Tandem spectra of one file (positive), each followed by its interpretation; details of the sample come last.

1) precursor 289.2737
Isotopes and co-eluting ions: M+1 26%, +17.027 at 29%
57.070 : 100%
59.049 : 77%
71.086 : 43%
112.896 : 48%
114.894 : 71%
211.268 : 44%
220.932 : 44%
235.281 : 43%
Likely formula C17H36O3 ([M+H]+, ion C17H37O3+). Much of the strong signal is not assigned to this ion. It comes off at 10.7 min. CE 35.

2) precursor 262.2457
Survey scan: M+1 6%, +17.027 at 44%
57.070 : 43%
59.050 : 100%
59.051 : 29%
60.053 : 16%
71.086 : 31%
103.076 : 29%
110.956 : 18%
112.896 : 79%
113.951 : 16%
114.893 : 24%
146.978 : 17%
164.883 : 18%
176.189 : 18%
Composition C15H33O3+; not identified further. What was isolated is the M+1 isotope of that ion. It comes off at 10.7 min. CE 35.

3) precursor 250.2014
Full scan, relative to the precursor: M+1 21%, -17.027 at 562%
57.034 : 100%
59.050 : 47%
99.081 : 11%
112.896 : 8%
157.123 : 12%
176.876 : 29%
Peaks explained: 157.123 C9H17O2+, 99.081 C6H11O+, 59.050 C3H7O+, 57.034 C3H5O+. Tentative composition C12H28NO4+. Estimated probability 0.67. It comes off at 10.7 min. CE 35.
Ranked candidates for C12H24O4 [M+NH4]+: 0.31 C=CCOCC(C)OCC(C)OCC(C)O | 0.05 2-[2-(2-prop-2-enoxypropoxy)propoxy]propan-1-ol, C=CCOC(C)COC(C)COC(C)CO | 0.64 other

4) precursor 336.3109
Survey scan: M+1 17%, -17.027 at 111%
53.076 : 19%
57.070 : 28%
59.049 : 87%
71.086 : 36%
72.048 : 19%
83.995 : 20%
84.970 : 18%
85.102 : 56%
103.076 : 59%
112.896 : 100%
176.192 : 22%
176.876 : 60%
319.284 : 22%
Tentative composition C18H42NO4+. It comes off at 10.7 min. CE 35.

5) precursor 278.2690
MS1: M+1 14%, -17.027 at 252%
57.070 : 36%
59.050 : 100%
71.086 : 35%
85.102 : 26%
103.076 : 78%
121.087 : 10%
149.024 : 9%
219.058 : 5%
Tentatively 1-[2-(2-methoxyethoxy)ethoxy]decane, CCCCCCCCCCOCCOCCOC or a related isomer (C15H32O3, [M+NH4]+). Estimated probability 0.52. It comes off at 10.7 min. CE 35.
Ranked candidates for C15H32O3 [M+NH4]+: 0.52 1-[2-(2-methoxyethoxy)ethoxy]decane, CCCCCCCCCCOCCOCCOC | 0.04 2-(1-decoxypropan-2-yloxy)ethanol, CCCCCCCCCCOCC(C)OCCO | 0.44 other

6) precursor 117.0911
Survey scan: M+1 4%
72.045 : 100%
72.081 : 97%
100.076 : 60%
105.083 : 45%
Likely formula C6H12O2 ([M+H]+, ion C6H13O2+). Much of the strong signal is not assigned to this ion. It comes off at 10.7 min. CE 35.

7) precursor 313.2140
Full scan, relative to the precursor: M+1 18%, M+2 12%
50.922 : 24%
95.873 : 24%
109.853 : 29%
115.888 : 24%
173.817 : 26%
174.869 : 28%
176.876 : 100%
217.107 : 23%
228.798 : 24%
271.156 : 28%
Composition C16H34KO3+; not identified further. This ion alone may not settle the call. Much of the strong signal is not assigned to this ion. It comes off at 10.7 min. CE 35.

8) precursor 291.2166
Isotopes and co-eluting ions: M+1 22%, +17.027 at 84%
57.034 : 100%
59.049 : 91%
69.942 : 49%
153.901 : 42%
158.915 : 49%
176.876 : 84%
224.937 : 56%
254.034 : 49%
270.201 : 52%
Tentative composition C15H31O5+. Much of the strong signal is not assigned to this ion. It comes off at 10.7 min. CE 35.

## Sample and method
Organism or sample type: Vibrio cholerae
Mass spectrometer: Thermo Fusion Orbitrap
Study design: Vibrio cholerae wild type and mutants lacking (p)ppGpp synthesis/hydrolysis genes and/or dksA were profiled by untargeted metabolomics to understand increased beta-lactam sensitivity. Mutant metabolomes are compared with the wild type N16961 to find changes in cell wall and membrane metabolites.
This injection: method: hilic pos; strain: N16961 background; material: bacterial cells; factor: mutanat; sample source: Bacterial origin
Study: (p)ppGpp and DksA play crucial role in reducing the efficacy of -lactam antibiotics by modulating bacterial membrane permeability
